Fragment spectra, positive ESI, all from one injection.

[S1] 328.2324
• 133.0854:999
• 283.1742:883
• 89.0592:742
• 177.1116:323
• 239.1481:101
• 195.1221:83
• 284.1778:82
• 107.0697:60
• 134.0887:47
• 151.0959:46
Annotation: Ion C14H34NO7+, likely [M+NH4]+ of C14H30O7; structure open. Likely class: Organooxygen compounds. (p = 0.90). Retention time: 2.6 min.
Peak assignments: m/z 89.0592 C4H9O2+; m/z 107.0697 C4H11O3+; m/z 151.0959 C6H15O4+; m/z 177.1116 C8H17O4+; m/z 195.1221 C8H19O5+; m/z 239.1481 C10H23O6+; m/z 283.1742 C12H27O7+
Possible structures for C14H30O7 [M+NH4]+ (probability): CCOCCOCCOCCOCCOCCOCCO, p=0.61; not listed, p=0.39

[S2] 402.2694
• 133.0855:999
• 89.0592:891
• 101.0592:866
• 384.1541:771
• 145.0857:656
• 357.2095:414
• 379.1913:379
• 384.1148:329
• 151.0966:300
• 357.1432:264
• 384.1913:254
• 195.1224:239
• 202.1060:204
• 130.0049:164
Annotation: Ion formula probably C17H40NO9+. (p = 0.73). Retention time: 2.7 min.
Peak assignments: m/z 89.0592 C4H9O2+; m/z 101.0592 C5H9O2+; m/z 145.0857 C7H13O3+; m/z 151.0966 C6H15O4+; m/z 195.1224 C8H19O5+; m/z 202.1060 C9H16NO4+; m/z 357.2095 C15H33O9+

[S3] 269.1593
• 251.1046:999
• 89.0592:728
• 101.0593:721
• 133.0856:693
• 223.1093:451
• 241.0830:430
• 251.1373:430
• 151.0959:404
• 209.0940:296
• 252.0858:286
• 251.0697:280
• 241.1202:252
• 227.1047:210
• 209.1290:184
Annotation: Small ions: 151.0959 C6H15O4+, 89.0592 C4H9O2+. Often a marker: 89.0592 (polyethylene glycol unit); isomers are possible. Retention time: 2.1 min.

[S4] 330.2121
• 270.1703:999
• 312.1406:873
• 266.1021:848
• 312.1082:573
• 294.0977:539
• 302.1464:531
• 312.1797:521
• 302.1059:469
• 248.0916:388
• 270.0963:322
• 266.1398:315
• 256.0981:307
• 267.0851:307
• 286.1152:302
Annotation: Ion formula C13H32NO8+; adduct and structure open. This ion alone may not settle the call. Retention time: 2.4 min.

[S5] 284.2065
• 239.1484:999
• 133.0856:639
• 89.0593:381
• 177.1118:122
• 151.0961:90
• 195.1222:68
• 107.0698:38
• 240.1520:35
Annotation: [M+NH4]+ of C12H26O6; best candidate, uncertain: 3,6,9,12,15-Pentaoxaheptadecan-1-ol, CCOCCOCCOCCOCCOCCO. Likely class: Organooxygen compounds. (p = 0.55). Retention time: 2.2 min.
Peak assignments: m/z 89.0593 C4H9O2+; m/z 151.0961 C6H15O4+; m/z 195.1222 C8H19O5+; m/z 239.1484 C10H23O6+
Possible structures for C12H26O6 [M+NH4]+ (probability): 3,6,9,12,15-Pentaoxaheptadecan-1-ol, CCOCCOCCOCCOCCOCCO, p=0.55; not listed, p=0.45

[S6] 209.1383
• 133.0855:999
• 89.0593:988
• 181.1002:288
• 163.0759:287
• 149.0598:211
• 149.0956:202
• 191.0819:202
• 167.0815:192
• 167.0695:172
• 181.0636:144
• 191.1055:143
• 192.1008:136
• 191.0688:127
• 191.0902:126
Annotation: Small ions: 89.0593 C4H9O2+. Often a marker: 89.0593 (polyethylene glycol unit); isomers are possible. Formula candidates: C9H21O5+ 0.43. Retention time: 2.3 min.

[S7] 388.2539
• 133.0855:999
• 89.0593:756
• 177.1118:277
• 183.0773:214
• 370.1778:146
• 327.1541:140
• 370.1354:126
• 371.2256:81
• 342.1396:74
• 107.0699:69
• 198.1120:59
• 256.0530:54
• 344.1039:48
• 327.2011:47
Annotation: [M+NH4]+ of C16H34O9, probably Octaethylene glycol, OCCOCCOCCOCCOCCOCCOCCOCCO. (p = 0.81). Retention time: 2.9 min.
Peak assignments: m/z 89.0593 C4H9O2+; m/z 107.0699 C4H11O3+; m/z 177.1118 C8H17O4+; m/z 198.1120 C10H16NO3+; m/z 327.2011 C14H31O8+; m/z 371.2256 C16H35O9+
Possible structures for C16H34O9 [M+NH4]+ (probability): Octaethylene glycol, OCCOCCOCCOCCOCCOCCOCCOCCO, p=0.81; not listed, p=0.19

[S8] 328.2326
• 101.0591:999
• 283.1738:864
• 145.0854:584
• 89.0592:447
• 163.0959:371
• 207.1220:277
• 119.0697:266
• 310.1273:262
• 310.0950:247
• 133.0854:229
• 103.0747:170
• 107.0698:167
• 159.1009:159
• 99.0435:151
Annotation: Ion C14H34NO7+, likely [M+NH4]+ of C14H30O7; structure open. (p = 0.77). Retention time: 2.5 min.
Peak assignments: m/z 89.0592 C4H9O2+; m/z 99.0435 C5H7O2+; m/z 101.0591 C5H9O2+; m/z 103.0747 C5H11O2+; m/z 107.0698 C4H11O3+; m/z 119.0697 C5H11O3+; m/z 145.0854 C7H13O3+; m/z 159.1009 C8H15O3+; m/z 163.0959 C7H15O4+; m/z 283.1738 C12H27O7+

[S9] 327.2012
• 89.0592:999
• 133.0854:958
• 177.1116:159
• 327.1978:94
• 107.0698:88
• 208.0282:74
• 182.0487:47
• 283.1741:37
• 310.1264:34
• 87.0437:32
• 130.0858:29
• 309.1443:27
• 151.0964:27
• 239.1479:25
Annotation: Likely heptaethylene glycol, OCCOCCOCCOCCOCCOCCOCCO or a close isomer (C14H30O8, [M+H]+). (p = 0.80). Retention time: 3.1 min.
Peak assignments: m/z 89.0592 C4H9O2+; m/z 107.0698 C4H11O3+; m/z 177.1116 C8H17O4+; m/z 327.1978 C14H31O8+ (precursor)
Possible structures for C14H30O8 [M+H]+ (probability): heptaethylene glycol, OCCOCCOCCOCCOCCOCCOCCO, p=0.42; not listed, p=0.58

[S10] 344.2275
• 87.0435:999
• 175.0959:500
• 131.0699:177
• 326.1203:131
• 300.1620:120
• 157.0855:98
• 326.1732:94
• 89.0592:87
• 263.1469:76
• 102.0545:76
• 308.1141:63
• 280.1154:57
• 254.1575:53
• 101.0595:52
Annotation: Ion formula probably C14H34NO8+. (p = 0.50). Retention time: 2.4 min.
Peak assignments: m/z 87.0435 C4H7O2+; m/z 89.0592 C4H9O2+; m/z 101.0595 C5H9O2+; m/z 131.0699 C6H11O3+; m/z 157.0855 C8H13O3+; m/z 175.0959 C8H15O4+; m/z 263.1469 C12H23O6+
Possible structures for C14H30O8 [M+NH4]+ (probability): heptaethylene glycol, OCCOCCOCCOCCOCCOCCOCCO, p=0.30; not listed, p=0.70

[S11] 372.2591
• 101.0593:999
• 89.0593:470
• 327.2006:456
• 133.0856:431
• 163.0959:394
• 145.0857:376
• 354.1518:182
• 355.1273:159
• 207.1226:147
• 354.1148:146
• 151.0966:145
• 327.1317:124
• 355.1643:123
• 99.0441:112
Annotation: Ion C16H38NO8+, likely [M+NH4]+ of C16H34O8; structure open. (p = 0.83). Retention time: 2.8 min.
Peak assignments: m/z 89.0593 C4H9O2+; m/z 99.0441 C5H7O2+; m/z 101.0593 C5H9O2+; m/z 145.0857 C7H13O3+; m/z 151.0966 C6H15O4+; m/z 163.0959 C7H15O4+; m/z 327.2006 C14H31O8+

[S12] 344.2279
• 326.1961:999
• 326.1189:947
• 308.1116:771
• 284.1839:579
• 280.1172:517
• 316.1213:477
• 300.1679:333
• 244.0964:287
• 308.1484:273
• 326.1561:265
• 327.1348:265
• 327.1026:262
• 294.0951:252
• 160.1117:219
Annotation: Ion formula probably C14H34NO8+. A better scan would help confirm this. Retention time: 2.8 min.

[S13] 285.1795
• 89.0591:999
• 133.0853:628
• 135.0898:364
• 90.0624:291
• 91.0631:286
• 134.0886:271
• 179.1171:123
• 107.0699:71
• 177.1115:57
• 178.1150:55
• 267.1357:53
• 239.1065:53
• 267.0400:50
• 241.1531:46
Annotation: Small ions: 107.0699 C4H11O3+, 89.0591 C4H9O2+. Often a marker: 89.0591 (polyethylene glycol unit); isomers are possible. Retention time: 2.6 min.

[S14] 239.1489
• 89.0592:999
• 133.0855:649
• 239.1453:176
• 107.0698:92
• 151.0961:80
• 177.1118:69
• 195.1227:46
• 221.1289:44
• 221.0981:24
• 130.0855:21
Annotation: [M+H]+ of C10H22O6, probably pentaethylene glycol, OCCOCCOCCOCCOCCO. Likely class: Organooxygen compounds. (p = 0.84). Retention time: 2.3 min.
Peak assignments: m/z 89.0592 C4H9O2+; m/z 107.0698 C4H11O3+; m/z 151.0961 C6H15O4+; m/z 177.1118 C8H17O4+; m/z 195.1227 C8H19O5+; m/z 239.1453 C10H23O6+ (precursor)
Possible structures for C10H22O6 [M+H]+ (probability): pentaethylene glycol, OCCOCCOCCOCCOCCO, p=0.84; not listed, p=0.16

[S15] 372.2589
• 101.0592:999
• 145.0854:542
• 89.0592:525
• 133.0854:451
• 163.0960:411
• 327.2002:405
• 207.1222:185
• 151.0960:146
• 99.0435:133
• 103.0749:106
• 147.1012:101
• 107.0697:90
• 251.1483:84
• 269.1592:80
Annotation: Ion C16H38NO8+, likely [M+NH4]+ of C16H34O8; structure open. (p = 0.86). Retention time: 2.8 min.
Peak assignments: m/z 89.0592 C4H9O2+; m/z 99.0435 C5H7O2+; m/z 101.0592 C5H9O2+; m/z 103.0749 C5H11O2+; m/z 107.0697 C4H11O3+; m/z 145.0854 C7H13O3+; m/z 147.1012 C7H15O3+; m/z 151.0960 C6H15O4+; m/z 163.0960 C7H15O4+; m/z 269.1592 C11H25O7+; m/z 327.2002 C14H31O8+

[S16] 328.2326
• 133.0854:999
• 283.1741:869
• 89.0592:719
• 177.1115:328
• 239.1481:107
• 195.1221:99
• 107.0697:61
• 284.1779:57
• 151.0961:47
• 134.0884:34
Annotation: Ion C14H34NO7+, likely [M+NH4]+ of C14H30O7; structure open. Likely class: Organooxygen compounds. (p = 0.90). Retention time: 2.7 min.
Peak assignments: m/z 89.0592 C4H9O2+; m/z 107.0697 C4H11O3+; m/z 151.0961 C6H15O4+; m/z 177.1115 C8H17O4+; m/z 195.1221 C8H19O5+; m/z 239.1481 C10H23O6+; m/z 283.1741 C12H27O7+
Possible structures for C14H30O7 [M+NH4]+ (probability): CCOCCOCCOCCOCCOCCOCCO, p=0.61; not listed, p=0.39

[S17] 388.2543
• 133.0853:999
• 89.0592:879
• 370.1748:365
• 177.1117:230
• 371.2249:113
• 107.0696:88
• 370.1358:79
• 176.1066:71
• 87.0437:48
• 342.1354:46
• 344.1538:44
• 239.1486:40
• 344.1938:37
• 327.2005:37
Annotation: [M+NH4]+ of C16H34O9, probably Octaethylene glycol, OCCOCCOCCOCCOCCOCCOCCOCCO. (p = 0.84). Retention time: 3.2 min.
Peak assignments: m/z 87.0437 C4H7O2+; m/z 89.0592 C4H9O2+; m/z 107.0696 C4H11O3+; m/z 176.1066 C11H14NO+; m/z 177.1117 C8H17O4+; m/z 371.2249 C16H35O9+
Possible structures for C16H34O9 [M+NH4]+ (probability): Octaethylene glycol, OCCOCCOCCOCCOCCOCCOCCOCCO, p=0.84; not listed, p=0.16

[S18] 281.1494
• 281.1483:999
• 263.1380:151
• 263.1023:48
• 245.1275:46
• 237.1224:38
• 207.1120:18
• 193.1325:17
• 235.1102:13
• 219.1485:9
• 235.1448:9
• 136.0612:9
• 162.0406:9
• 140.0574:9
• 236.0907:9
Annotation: Ion formula C14H21N2O4+; adduct and structure open. A better scan would help confirm this. (p = 0.93). Retention time: 2.0 min.
Peak assignments: m/z 193.1325 C11H17N2O+; m/z 207.1120 C11H15N2O2+; m/z 219.1485 C13H19N2O+; m/z 236.0907 C12H14NO4+; m/z 237.1224 C12H17N2O3+; m/z 245.1275 C14H17N2O2+; m/z 263.1380 C14H19N2O3+; m/z 281.1483 C14H21N2O4+ (precursor)

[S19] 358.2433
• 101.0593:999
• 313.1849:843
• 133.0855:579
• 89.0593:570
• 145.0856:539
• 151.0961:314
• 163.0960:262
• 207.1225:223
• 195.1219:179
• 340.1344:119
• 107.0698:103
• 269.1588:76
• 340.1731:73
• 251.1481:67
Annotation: Ion C15H36NO8+, likely [M+NH4]+ of C15H32O8; structure open. (p = 0.85). Retention time: 2.3 min.
Peak assignments: m/z 89.0593 C4H9O2+; m/z 101.0593 C5H9O2+; m/z 107.0698 C4H11O3+; m/z 145.0856 C7H13O3+; m/z 151.0961 C6H15O4+; m/z 163.0960 C7H15O4+; m/z 195.1219 C8H19O5+; m/z 269.1588 C11H25O7+; m/z 313.1849 C13H29O8+

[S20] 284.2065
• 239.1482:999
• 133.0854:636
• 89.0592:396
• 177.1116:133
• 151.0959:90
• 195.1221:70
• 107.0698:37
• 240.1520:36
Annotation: [M+NH4]+ of C12H26O6; best candidate, uncertain: 3,6,9,12,15-Pentaoxaheptadecan-1-ol, CCOCCOCCOCCOCCOCCO. Likely class: Organooxygen compounds. (p = 0.55). Retention time: 2.2 min.
Peak assignments: m/z 89.0592 C4H9O2+; m/z 151.0959 C6H15O4+; m/z 195.1221 C8H19O5+; m/z 239.1482 C10H23O6+
Possible structures for C12H26O6 [M+NH4]+ (probability): 3,6,9,12,15-Pentaoxaheptadecan-1-ol, CCOCCOCCOCCOCCOCCO, p=0.55; not listed, p=0.45

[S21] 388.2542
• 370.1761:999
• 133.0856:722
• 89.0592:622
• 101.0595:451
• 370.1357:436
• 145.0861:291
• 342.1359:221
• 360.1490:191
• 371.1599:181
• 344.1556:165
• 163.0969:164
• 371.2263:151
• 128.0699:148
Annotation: Ion formula C16H38NO9+; adduct and structure open. (p = 0.97). Retention time: 3.1 min.
Peak assignments: m/z 89.0592 C4H9O2+; m/z 101.0595 C5H9O2+; m/z 145.0861 C7H13O3+; m/z 371.2263 C16H35O9+

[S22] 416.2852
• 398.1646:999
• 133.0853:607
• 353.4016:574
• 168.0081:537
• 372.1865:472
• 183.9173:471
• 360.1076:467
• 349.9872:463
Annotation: Ion formula probably C18H42NO9+. A better scan would help confirm this. Retention time: 3.1 min.

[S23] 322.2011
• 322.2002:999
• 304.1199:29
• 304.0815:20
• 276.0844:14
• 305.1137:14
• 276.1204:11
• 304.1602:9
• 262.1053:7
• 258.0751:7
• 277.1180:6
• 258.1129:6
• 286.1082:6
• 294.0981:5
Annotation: Ion formula probably C18H28NO4+. The call may need more than this one scan. Retention time: 2.1 min.

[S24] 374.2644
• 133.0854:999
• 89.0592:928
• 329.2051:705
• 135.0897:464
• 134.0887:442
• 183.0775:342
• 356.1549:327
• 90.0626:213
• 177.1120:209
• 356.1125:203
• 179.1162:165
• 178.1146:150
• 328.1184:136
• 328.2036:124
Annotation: Mass differences fit C2H7N to 329.2051. Small ions: 89.0592 C4H9O2+. Often a marker: 89.0592 (polyethylene glycol unit); isomers are possible. Formula candidates: C18H36N3O5+ 0.10. Retention time: 2.9 min.

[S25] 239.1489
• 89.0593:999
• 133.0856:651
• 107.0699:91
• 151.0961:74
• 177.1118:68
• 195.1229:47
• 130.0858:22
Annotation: [M+H]+ of C10H22O6, probably pentaethylene glycol, OCCOCCOCCOCCOCCO. Likely class: Organooxygen compounds. (p = 0.84). Retention time: 2.1 min.
Peak assignments: m/z 89.0593 C4H9O2+; m/z 107.0699 C4H11O3+; m/z 151.0961 C6H15O4+; m/z 177.1118 C8H17O4+
Possible structures for C10H22O6 [M+H]+ (probability): pentaethylene glycol, OCCOCCOCCOCCOCCO, p=0.84; not listed, p=0.16

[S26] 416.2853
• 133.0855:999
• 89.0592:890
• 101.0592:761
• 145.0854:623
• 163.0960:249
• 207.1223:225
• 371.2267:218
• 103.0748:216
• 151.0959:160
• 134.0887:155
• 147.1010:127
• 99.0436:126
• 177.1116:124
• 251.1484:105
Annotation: Ion C18H42NO9+, likely [M+NH4]+ of C18H38O9; structure open. (p = 0.81). Retention time: 3.1 min.
Peak assignments: m/z 89.0592 C4H9O2+; m/z 99.0436 C5H7O2+; m/z 101.0592 C5H9O2+; m/z 103.0748 C5H11O2+; m/z 145.0854 C7H13O3+; m/z 147.1010 C7H15O3+; m/z 151.0959 C6H15O4+; m/z 163.0960 C7H15O4+; m/z 177.1116 C8H17O4+; m/z 207.1223 C9H19O5+; m/z 371.2267 C16H35O9+

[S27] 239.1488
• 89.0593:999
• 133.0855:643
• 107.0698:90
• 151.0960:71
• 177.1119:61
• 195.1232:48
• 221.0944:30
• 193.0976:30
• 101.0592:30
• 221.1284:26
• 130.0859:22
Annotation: [M+H]+ of C10H22O6, probably pentaethylene glycol, OCCOCCOCCOCCOCCO. Likely class: Organooxygen compounds. (p = 0.84). Retention time: 2.1 min.
Peak assignments: m/z 89.0593 C4H9O2+; m/z 107.0698 C4H11O3+; m/z 151.0960 C6H15O4+; m/z 177.1119 C8H17O4+
Possible structures for C10H22O6 [M+H]+ (probability): pentaethylene glycol, OCCOCCOCCOCCOCCO, p=0.84; not listed, p=0.16

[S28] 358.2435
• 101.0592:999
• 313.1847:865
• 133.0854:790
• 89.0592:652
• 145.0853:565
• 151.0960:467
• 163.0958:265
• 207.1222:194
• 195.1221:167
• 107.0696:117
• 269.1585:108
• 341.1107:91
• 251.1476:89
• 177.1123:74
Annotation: Ion C15H36NO8+, likely [M+NH4]+ of C15H32O8; structure open. (p = 0.85). Retention time: 2.3 min.
Peak assignments: m/z 89.0592 C4H9O2+; m/z 101.0592 C5H9O2+; m/z 107.0696 C4H11O3+; m/z 145.0853 C7H13O3+; m/z 151.0960 C6H15O4+; m/z 163.0958 C7H15O4+; m/z 177.1123 C8H17O4+; m/z 195.1221 C8H19O5+; m/z 269.1585 C11H25O7+; m/z 313.1847 C13H29O8+

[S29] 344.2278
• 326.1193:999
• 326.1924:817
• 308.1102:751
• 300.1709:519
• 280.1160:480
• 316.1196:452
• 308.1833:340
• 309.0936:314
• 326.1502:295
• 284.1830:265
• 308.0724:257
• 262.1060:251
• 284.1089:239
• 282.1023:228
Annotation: Ion formula C14H34NO8+; adduct and structure open. A better scan would help confirm this. Retention time: 2.8 min.

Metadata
Source given for the study: environmental samples
MS platform: LTQ Orbitrap Elite
Setting: surf zone
Latitude and longitude as deposited: 32.87 N, 117.26 W
Method: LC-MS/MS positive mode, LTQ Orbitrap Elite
Material: seawater or river water
Extract: PPL solid-phase extraction
Title: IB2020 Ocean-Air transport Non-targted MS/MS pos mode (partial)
